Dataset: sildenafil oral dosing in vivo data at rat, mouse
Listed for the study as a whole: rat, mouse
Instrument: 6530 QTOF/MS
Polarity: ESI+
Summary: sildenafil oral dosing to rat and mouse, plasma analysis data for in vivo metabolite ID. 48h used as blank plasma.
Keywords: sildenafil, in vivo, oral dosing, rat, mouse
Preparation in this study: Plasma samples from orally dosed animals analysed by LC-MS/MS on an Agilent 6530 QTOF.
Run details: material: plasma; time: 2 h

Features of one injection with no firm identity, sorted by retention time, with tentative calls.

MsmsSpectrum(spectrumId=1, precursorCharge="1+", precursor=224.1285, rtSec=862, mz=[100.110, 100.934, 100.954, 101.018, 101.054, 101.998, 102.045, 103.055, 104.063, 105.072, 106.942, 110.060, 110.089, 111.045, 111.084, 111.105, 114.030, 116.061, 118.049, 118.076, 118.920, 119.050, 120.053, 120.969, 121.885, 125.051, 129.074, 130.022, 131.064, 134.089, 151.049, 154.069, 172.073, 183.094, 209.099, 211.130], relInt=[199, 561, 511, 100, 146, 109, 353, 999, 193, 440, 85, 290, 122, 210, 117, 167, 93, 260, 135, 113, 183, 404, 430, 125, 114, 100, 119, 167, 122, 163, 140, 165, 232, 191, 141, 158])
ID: Ion formula probably C12H18NO3+. Some main peaks are unassigned, so the spectrum may be mixed.

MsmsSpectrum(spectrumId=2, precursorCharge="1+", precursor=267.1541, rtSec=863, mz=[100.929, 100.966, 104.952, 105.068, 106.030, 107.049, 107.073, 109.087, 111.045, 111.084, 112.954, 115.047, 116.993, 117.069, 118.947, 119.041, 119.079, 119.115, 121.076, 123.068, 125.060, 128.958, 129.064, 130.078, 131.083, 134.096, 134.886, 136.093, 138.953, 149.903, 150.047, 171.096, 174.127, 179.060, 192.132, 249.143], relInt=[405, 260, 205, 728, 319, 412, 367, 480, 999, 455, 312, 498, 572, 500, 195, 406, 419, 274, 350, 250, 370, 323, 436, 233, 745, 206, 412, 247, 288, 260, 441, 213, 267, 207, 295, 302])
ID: Losses from the precursor: H2O to 249.143. Low-mass fragments fit 174.127 C12H16N+, 134.096 C9H12N+, 121.076 C7H9N2+.

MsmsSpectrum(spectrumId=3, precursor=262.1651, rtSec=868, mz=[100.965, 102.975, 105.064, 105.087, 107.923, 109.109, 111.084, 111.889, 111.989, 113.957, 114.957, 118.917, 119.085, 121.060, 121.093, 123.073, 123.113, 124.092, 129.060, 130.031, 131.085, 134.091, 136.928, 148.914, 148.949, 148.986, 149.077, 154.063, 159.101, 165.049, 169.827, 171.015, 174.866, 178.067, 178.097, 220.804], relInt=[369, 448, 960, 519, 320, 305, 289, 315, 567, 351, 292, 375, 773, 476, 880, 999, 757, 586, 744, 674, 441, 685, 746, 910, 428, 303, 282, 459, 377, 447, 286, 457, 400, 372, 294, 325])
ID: No annotation.

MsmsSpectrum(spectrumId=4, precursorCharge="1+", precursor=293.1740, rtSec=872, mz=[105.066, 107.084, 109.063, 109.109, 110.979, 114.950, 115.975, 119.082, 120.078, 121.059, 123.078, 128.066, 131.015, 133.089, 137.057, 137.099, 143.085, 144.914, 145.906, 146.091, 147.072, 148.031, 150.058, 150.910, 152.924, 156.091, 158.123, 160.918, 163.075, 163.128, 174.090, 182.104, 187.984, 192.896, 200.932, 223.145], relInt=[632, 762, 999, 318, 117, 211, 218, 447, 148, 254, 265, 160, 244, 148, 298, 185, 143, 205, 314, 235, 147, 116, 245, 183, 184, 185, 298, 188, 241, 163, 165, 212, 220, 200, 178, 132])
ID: Ion formula probably C17H25O4+. This spectrum alone may not be enough to confirm it. Some main peaks are unassigned, so the spectrum may be mixed.

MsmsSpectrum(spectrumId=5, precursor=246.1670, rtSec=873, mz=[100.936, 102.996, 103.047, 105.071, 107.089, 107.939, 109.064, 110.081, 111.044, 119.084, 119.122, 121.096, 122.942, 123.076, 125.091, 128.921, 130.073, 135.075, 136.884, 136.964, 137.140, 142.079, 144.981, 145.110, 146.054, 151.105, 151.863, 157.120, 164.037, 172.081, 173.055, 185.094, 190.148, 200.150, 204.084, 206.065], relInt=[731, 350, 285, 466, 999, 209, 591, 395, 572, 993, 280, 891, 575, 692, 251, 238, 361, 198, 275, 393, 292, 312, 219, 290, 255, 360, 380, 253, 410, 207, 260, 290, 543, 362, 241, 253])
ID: Not annotated.

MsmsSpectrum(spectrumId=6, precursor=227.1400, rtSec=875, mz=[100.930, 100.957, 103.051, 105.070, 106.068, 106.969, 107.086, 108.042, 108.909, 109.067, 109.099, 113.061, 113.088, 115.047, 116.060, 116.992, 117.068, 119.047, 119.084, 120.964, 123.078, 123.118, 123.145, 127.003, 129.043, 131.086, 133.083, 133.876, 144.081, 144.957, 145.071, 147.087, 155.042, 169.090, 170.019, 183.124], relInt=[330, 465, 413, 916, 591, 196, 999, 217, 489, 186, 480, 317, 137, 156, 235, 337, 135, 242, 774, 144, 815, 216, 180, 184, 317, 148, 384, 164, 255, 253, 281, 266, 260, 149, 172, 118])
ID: Low-mass fragments fit 131.086 C10H11+, 123.118 C9H15+, 107.086 C8H11+, 105.070 C8H9+.

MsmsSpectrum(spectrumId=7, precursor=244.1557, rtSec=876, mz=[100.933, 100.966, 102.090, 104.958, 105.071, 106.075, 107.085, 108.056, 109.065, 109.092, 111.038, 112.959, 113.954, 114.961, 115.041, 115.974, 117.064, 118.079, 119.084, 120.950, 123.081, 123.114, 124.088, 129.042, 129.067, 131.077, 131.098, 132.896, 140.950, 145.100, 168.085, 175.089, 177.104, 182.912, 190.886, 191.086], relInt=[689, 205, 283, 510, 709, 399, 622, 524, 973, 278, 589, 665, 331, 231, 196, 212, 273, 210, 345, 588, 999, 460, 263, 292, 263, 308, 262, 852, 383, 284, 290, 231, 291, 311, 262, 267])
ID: Ion formula probably C12H22NO4+. Some main peaks are unassigned, so the spectrum may be mixed.

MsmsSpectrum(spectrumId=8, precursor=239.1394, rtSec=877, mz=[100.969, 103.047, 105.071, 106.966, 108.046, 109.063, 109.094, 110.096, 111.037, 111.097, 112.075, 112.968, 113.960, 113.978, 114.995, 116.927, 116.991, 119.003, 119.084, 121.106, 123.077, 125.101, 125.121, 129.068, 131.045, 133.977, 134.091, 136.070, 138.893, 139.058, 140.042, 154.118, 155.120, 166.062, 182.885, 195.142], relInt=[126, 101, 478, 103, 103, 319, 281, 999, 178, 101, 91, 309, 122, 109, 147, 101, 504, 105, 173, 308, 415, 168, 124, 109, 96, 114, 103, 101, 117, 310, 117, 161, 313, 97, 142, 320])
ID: Ion formula probably C12H19N2O3+. Some main peaks are unassigned, so the spectrum may be mixed.

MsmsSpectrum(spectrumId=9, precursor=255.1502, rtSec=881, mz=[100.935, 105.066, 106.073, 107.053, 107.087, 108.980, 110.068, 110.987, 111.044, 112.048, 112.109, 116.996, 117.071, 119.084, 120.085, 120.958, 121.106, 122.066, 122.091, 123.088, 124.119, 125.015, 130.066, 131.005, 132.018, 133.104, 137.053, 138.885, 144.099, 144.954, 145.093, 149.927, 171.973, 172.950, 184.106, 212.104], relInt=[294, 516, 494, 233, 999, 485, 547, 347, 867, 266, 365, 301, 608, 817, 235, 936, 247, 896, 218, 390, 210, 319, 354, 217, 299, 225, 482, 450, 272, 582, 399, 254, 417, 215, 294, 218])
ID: Low-mass fragments fit 130.066 C9H8N+, 117.071 C9H9+, 105.066 C3H9N2O2+.

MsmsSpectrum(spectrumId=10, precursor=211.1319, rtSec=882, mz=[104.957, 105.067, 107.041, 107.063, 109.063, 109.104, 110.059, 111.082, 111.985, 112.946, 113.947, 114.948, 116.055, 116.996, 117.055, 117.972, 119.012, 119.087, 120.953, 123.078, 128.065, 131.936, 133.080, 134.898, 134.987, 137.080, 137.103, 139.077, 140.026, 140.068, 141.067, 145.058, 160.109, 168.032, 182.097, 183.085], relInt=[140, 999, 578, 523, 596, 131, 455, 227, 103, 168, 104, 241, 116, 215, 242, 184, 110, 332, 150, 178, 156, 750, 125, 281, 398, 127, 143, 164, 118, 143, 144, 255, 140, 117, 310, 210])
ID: Low-mass fragments fit 117.055 C5H9O3+.

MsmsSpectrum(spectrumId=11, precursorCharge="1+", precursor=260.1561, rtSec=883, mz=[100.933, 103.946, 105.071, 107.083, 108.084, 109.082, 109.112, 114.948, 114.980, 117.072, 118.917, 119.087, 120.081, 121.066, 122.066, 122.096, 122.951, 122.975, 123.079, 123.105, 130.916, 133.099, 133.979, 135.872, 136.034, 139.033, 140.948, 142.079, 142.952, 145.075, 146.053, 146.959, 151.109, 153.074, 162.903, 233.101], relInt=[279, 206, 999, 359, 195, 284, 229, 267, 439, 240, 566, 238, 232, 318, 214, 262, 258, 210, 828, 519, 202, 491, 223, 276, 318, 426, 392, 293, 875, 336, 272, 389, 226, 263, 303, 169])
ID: Not annotated.

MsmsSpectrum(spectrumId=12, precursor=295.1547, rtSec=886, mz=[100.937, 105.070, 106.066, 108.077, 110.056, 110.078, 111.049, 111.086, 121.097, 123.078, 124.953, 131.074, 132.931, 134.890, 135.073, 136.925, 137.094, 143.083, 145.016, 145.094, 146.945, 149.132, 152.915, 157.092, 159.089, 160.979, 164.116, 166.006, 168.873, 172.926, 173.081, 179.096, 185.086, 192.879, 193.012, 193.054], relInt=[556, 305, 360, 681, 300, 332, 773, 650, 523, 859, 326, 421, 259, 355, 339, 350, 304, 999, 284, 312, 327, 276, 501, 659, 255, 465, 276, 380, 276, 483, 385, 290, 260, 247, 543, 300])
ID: Ion formula probably C16H23O5+. This spectrum alone may not be enough to confirm it. Some main peaks are unassigned, so the spectrum may be mixed.

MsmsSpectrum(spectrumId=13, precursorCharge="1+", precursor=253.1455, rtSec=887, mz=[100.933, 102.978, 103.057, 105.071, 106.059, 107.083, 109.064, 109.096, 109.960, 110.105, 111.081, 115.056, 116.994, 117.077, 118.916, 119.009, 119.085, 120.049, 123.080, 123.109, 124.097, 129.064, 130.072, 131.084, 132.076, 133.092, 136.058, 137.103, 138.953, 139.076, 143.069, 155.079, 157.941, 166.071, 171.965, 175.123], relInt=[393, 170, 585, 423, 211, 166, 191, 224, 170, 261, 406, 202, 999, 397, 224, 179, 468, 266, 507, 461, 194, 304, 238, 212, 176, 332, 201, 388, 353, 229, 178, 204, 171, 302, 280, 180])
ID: Low-mass fragments fit 119.085 C9H11+, 111.081 C7H11O+, 105.071 C8H9+.

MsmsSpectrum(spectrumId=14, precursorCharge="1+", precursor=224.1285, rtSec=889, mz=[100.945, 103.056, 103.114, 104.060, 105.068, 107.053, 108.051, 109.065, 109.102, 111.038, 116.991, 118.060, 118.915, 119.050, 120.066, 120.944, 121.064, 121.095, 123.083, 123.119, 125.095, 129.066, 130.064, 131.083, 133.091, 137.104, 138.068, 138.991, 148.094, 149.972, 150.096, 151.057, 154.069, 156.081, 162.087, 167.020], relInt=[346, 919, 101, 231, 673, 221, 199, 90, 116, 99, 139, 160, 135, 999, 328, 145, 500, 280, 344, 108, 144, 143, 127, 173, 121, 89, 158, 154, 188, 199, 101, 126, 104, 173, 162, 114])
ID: Ion formula probably C12H18NO3+. Some main peaks are unassigned, so the spectrum may be mixed.

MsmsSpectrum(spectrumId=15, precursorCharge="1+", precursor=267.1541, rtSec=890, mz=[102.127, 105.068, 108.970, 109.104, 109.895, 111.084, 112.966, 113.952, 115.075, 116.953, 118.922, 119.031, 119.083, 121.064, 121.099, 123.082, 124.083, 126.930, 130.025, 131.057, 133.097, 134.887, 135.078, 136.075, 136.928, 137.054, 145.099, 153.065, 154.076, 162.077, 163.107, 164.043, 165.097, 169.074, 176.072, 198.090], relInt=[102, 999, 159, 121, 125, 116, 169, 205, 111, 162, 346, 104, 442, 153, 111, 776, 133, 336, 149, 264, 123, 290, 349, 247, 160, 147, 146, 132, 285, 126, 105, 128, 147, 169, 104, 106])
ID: Low-mass fragments fit 133.097 C5H13N2O2+, 102.127 C6H16N+.

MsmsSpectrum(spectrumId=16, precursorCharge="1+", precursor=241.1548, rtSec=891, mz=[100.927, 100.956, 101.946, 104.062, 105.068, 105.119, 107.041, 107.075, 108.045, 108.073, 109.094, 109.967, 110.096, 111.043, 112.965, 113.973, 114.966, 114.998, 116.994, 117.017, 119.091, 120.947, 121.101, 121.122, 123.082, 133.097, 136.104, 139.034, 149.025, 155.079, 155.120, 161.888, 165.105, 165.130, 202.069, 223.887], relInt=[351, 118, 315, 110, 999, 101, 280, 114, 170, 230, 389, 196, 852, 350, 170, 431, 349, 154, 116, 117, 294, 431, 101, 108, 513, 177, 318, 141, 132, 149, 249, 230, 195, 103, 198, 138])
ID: Ion formula probably C12H21N2O3+. Some main peaks are unassigned, so the spectrum may be mixed.
